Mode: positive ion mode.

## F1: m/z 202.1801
90.056 | 285 C3H8NO2+ (loss of C8H16)
142.159 | 466 C9H20N+ (loss of C2H4O2)
202.180 | 999 precursor
Interpretation: Likely formula C11H23NO2 ([M+H]+, ion C11H24NO2+). Likely class: Carboxylic acids and derivatives. Estimated probability 0.97. Observed at 554 s.

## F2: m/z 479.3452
81.070 | 13
95.011 | 39
95.086 | 14
107.086 | 13
109.065 | 25
116.071 | 39
119.085 | 13
123.080 | 14
133.101 | 13
138.052 | 18
206.152 | 129 C11H21NNaO+
214.180 | 19
218.151 | 19
224.162 | 493 C11H23NNaO2+
236.162 | 400 C12H23NNaO2+
266.173 | 91 C13H25NNaO3+
278.173 | 374 C14H25NNaO3+
296.183 | 305 C14H27NNaO4+ (loss of C11H21NO)
335.302 | 15
407.325 | 999 C22H44N2NaO3+ (loss of C3H4O2)
416.138 | 17
479.346 | 873 precursor
Interpretation: Best ion formula, uncertain: C25H48N2NaO5+. Another ion of the same compound would help confirm this. Estimated probability 0.79. Observed at 554 s.

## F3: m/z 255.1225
85.065 | 112 C5H9O+ (loss of C8H10O4)
95.086 | 332 C7H11+ (loss of C6H8O5)
107.086 | 409 C8H11+ (loss of C5H8O5)
109.102 | 620 C8H13+ (loss of C5H6O5)
111.081 | 135 C7H11O+ (loss of C6H8O4)
113.060 | 159 C6H9O2+ (loss of C7H10O3)
121.101 | 437 C9H13+ (loss of C4H6O5)
123.117 | 135 C9H15+ (loss of C4H4O5)
135.117 | 313 C10H15+ (loss of C3H4O5)
137.096 | 289 C9H13O+ (loss of C4H6O4)
151.112 | 209 C10H15O+ (loss of C3H4O4)
161.132 | 264
163.148 | 117
175.148 | 142
177.128 | 171 C12H17O+ (loss of CH2O4)
177.164 | 266
179.143 | 303
191.179 | 727
201.164 | 141
209.116 | 212
219.174 | 484
237.185 | 999
Interpretation: Best ion formula, uncertain: C13H19O5+. Estimated probability 0.65. Observed at 555 s.

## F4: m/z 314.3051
81.070 | 49 C6H9+
90.055 | 44 C3H8NO2+
95.086 | 36 C7H11+
99.081 | 35 C6H11O+
107.086 | 46 C8H11+
109.065 | 26 C7H9O+
109.102 | 22 C8H13+
119.086 | 24 C9H11+ (loss of C10H29NO2)
123.117 | 36 C9H15+ (loss of C10H25NO2)
133.102 | 30 C10H13+ (loss of C9H27NO2)
142.159 | 73 C9H20N+ (loss of C10H20O2)
156.175 | 32 C10H22N+ (loss of C9H18O2)
202.180 | 143 C11H24NO2+ (loss of C8H16)
254.285 | 35 C17H36N+ (loss of C2H4O2)
258.120 | 31
268.143 | 20
268.174 | 24
279.197 | 20
296.133 | 19
296.171 | 38
297.206 | 22
314.305 | 999 precursor
Interpretation: Best ion formula, uncertain: C19H40NO2+. Estimated probability 0.87. Observed at 556 s.

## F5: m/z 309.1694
81.070 | 174 C6H9+
93.070 | 121 C7H9+
95.086 | 230 C7H11+
105.070 | 121 C8H9+
107.086 | 152 C8H11+
109.102 | 173 C8H13+
119.086 | 184 C9H11+ (loss of C8H14O5)
121.101 | 189 C9H13+ (loss of C8H12O5)
123.081 | 134 C8H11O+ (loss of C9H14O4)
126.128 | 354
133.102 | 205 C10H13+ (loss of C7H12O5)
147.117 | 117 C11H15+ (loss of C6H10O5)
159.117 | 116 C12H15+ (loss of C5H10O5)
161.096 | 137 C11H13O+ (loss of C6H12O4)
171.116 | 138 C13H15+ (loss of C4H10O5)
175.112 | 114 C12H15O+ (loss of C5H10O4)
203.107 | 120 C13H15O2+ (loss of C4H10O3)
207.101 | 206
263.164 | 999
273.185 | 177
291.159 | 934 C17H23O4+ (loss of H2O)
291.195 | 216
Interpretation: The ion is C17H25O5+. This scan alone may not settle the call. Estimated probability 0.96. Observed at 559 s.

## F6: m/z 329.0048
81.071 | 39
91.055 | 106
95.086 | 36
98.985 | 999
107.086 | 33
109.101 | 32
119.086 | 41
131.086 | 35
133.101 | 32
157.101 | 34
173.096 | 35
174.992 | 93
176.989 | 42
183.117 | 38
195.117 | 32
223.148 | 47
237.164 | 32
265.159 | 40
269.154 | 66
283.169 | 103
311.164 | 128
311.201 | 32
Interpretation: Fragments with one fitting formula: 91.055 C7H7+. Ranked ion formulas (unconfirmed): C12H10O9P+ (score 0.10, explains 33%). Observed at 560 s.

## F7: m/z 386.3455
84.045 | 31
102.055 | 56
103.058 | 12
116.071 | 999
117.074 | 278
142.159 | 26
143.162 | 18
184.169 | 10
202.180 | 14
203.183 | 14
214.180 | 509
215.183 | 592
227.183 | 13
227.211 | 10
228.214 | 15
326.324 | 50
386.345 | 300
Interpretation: Fragments with one fitting formula: 116.071 C5H10NO2+, 102.055 C4H8NO2+. Observed at 560 s.

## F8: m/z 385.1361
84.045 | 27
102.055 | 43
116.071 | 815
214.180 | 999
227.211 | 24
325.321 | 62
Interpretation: Fragments with one fitting formula: 116.071 C5H10NO2+. Ranked ion formulas (unconfirmed): C16H25N4O3S2+ (score 0.12, explains 85%). Observed at 561 s.

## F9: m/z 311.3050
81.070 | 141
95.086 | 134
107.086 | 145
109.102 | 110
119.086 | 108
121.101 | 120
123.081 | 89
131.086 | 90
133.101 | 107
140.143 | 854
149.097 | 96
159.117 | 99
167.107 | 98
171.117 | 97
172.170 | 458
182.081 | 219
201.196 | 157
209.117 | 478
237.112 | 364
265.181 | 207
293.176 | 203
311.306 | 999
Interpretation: Fragments with one fitting formula: 140.143 C9H18N+, 109.102 C8H13+, 107.086 C8H11+, 95.086 C7H11+, 81.070 C6H9+. Observed at 562 s.

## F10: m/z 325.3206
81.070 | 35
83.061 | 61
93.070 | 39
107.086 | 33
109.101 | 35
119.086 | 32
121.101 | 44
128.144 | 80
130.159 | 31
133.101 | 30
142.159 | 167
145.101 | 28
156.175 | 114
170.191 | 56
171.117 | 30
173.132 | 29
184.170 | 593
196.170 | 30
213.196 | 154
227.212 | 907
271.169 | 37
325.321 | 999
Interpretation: Fragments with one fitting formula: 170.191 C11H24N+, 156.175 C10H22N+, 142.159 C9H20N+, 128.144 C8H18N+, 83.061 C4H7N2+. Ranked ion formulas (unconfirmed): C20H41N2O+ (score 0.28, explains 87%). Observed at 564 s.

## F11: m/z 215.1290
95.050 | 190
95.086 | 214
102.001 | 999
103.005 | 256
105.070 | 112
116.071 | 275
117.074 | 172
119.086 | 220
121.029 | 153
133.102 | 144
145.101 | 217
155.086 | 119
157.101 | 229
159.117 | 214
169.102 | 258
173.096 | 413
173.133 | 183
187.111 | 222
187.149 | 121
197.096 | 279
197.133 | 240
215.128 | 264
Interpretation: The ion is C11H20NOS+. What was isolated is the M+1 isotope of that ion. Observed at 568 s.

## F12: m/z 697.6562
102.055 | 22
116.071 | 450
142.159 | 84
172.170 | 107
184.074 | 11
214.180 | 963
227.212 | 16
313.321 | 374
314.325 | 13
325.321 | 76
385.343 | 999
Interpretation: Fragments with one fitting formula: 142.159 C9H20N+, 116.071 C5H10NO2+. Ranked ion formulas (unconfirmed): C41H85N4O4+ (score 0.10, explains 71%). Observed at 568 s.

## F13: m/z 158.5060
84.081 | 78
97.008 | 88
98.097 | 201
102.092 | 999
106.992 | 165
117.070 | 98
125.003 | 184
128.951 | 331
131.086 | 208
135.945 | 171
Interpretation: Unknown. Observed at 569 s.

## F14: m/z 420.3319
81.071 | 48 C6H9+
83.086 | 147 C6H11+
89.060 | 88
93.070 | 140 C7H9+
95.086 | 109 C7H11+
97.102 | 43 C7H13+
105.071 | 47 C8H9+
107.071 | 54 C4H11O3+
107.086 | 284 C8H11+
109.102 | 106 C8H13+
119.086 | 87 C9H11+
121.102 | 238 C9H13+
123.117 | 48 C9H15+
135.081 | 85 C9H11O+
135.117 | 999 C10H15+
149.133 | 118 C11H17+
151.097 | 45 C6H15O4+
175.112 | 42 C12H15O+
191.180 | 303 C14H23+
193.122 | 111 C12H17O2+
195.123 | 76 C8H19O5+
385.243 | 41
Interpretation: Likely formula C22H42O6 ([M+NH4]+, ion C22H46NO6+). Estimated probability 0.87. Observed at 582 s.

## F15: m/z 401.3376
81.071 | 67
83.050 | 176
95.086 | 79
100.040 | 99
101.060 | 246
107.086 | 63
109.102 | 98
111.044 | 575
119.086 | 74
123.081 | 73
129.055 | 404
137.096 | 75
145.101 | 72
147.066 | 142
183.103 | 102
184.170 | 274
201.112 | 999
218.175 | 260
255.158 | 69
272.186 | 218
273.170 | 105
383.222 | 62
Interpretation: Ranked ion formulas (unconfirmed): C22H45N2O4+ (score 0.65, explains 87%). The first would be C22H44N2O4 as [M+H]+. Assuming C22H45N2O4+: fragments: 272.186 C14H26NO4+, 218.175 C11H24NO3+, 201.112 C10H17O4+, 184.170 C11H22NO+, 183.103 C10H15O3+, 147.066 C6H11O4+, 137.096 C9H13O+, 129.055 C6H9O3+, 123.081 C8H11O+, 119.086 C9H11+, 111.044 C6H7O2+, 109.102 C8H13+, 107.086 C8H11+, 101.060 C5H9O2+, 100.040 C4H6NO2+, 95.086 C7H11+, 83.050 C5H7O+, 81.071 C6H9+. Observed at 583 s.

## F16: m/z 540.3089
79.055 | 14
81.071 | 16
86.097 | 211 C5H12N+
91.055 | 12
93.070 | 18
95.086 | 22
104.107 | 675 C5H14NO+
105.070 | 12
107.086 | 21
109.065 | 12
109.102 | 13
125.000 | 80 C2H6O4P+
131.086 | 16
133.101 | 18
145.101 | 16
146.982 | 24
147.117 | 12
159.117 | 14
184.074 | 999 C5H15NO4P+
481.233 | 65
522.300 | 43 C28H45NO6P+ (loss of H2O)
540.310 | 107 precursor
Interpretation: The ion is C28H47NO7P+. This scan alone may not settle the call. Estimated probability 0.96. Observed at 587 s.

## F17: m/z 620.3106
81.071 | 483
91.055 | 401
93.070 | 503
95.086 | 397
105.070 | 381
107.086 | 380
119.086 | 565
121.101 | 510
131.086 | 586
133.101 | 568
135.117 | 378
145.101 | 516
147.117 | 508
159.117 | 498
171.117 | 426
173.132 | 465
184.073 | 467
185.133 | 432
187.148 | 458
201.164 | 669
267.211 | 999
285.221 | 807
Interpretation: Fragments with one fitting formula: 171.117 C13H15+, 159.117 C12H15+, 147.117 C11H15+, 135.117 C10H15+, 133.101 C10H13+, 131.086 C10H11+, 121.101 C9H13+, 119.086 C9H11+, 107.086 C8H11+, 105.070 C8H9+, 95.086 C7H11+, 93.070 C7H9+, 91.055 C7H7+, 81.071 C6H9+. Often a marker: 91.055 (benzyl or tropylium); isomers are possible. Observed at 589 s.

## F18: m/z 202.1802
90.056 | 254 C3H8NO2+ (loss of C8H16)
142.159 | 426 C9H20N+ (loss of C2H4O2)
202.180 | 999 precursor
Interpretation: Likely formula C11H23NO2 ([M+H]+, ion C11H24NO2+). Likely class: Carboxylic acids and derivatives. Estimated probability 0.97. Observed at 591 s.

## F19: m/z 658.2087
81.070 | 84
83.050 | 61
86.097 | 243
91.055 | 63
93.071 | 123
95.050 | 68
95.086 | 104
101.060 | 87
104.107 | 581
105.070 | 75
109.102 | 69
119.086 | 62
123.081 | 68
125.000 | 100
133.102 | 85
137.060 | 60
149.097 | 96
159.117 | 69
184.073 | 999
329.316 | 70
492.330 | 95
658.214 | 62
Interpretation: Fragments with one fitting formula: 159.117 C12H15+, 149.097 C10H13O+, 133.102 C10H13+, 123.081 C8H11O+, 119.086 C9H11+, 109.102 C8H13+, 105.070 C8H9+, 104.107 C5H14NO+, 101.060 C5H9O2+, 95.086 C7H11+, 95.050 C6H7O+, 93.071 C7H9+, 91.055 C7H7+, 86.097 C5H12N+, 83.050 C5H7O+, 81.070 C6H9+. Often a marker: 104.107 (choline); isomers are possible. Observed at 598 s.

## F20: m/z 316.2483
76.040 | 153
81.071 | 189 C6H9+
93.070 | 152 C7H9+
95.050 | 210 C6H7O+
95.086 | 147 C7H11+
105.070 | 104 C8H9+
107.086 | 137 C8H11+
109.102 | 99 C8H13+
121.101 | 107 C9H13+ (loss of C8H21NO4)
131.086 | 134 C10H11+ (loss of C7H23NO4)
133.101 | 110 C10H13+ (loss of C7H21NO4)
173.133 | 95 C13H17+ (loss of C4H17NO4)
187.112 | 420
188.115 | 816
230.198 | 230
249.185 | 779 C16H25O2+ (loss of CH9NO2)
251.180 | 122
267.196 | 999 C16H27O3+ (loss of CH7NO)
270.193 | 195
281.216 | 103
298.188 | 264
298.310 | 159
Interpretation: Likely formula C17H30O4 ([M+NH4]+, ion C17H34NO4+). This scan alone may not settle the call. Estimated probability 0.88. Observed at 608 s.

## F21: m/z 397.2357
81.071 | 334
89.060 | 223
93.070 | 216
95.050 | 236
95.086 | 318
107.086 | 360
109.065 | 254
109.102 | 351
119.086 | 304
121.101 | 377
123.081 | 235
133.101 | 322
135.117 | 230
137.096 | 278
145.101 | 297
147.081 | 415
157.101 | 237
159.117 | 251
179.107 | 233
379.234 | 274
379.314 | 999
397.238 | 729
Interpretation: Fragments with one fitting formula: 159.117 C12H15+, 157.101 C12H13+, 137.096 C9H13O+, 135.117 C10H15+, 133.101 C10H13+, 123.081 C8H11O+, 121.101 C9H13+, 119.086 C9H11+, 109.102 C8H13+, 109.065 C7H9O+, 107.086 C8H11+, 95.086 C7H11+, 95.050 C6H7O+, 93.070 C7H9+, 89.060 C4H9O2+, 81.071 C6H9+. Often a marker: 89.060 (polyethylene glycol unit); isomers are possible. Observed at 614 s.

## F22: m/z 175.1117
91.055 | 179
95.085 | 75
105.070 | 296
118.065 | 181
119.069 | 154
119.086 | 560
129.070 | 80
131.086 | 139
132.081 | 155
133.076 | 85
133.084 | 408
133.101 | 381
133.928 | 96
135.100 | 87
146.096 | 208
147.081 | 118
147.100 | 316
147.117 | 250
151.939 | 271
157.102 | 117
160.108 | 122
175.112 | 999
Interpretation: The ion is C12H15O+. This scan alone may not settle the call. Observed at 622 s.

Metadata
Source given for the study: environmental samples
MS platform: Q Exactive
Preparation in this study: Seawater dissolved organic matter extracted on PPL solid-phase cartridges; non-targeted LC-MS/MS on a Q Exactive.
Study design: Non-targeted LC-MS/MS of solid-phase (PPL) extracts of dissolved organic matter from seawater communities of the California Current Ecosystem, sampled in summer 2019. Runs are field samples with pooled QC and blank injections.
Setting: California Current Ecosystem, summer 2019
Extract: PPL solid-phase extraction
Material: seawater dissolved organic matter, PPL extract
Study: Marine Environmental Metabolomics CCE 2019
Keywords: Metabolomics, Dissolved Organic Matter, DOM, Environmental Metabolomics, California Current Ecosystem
